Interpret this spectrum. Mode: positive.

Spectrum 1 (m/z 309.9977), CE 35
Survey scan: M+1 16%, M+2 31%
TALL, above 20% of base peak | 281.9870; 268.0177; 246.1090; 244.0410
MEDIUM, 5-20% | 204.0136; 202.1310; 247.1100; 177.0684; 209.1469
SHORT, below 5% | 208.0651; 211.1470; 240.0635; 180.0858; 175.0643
Likely inorganic or metal-containing ion. A better scan would help confirm this. Estimated probability 0.78. RT 2.9 min.

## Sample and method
Organism listed for the study: Brassica oleracea var. capitata
Instrument: LTQ-FT (Thermo Fisher Scientific)
Run details: tissue: leaf; cultivar: Hatukoi; organism: Brassica oleracea var. capitata
Title: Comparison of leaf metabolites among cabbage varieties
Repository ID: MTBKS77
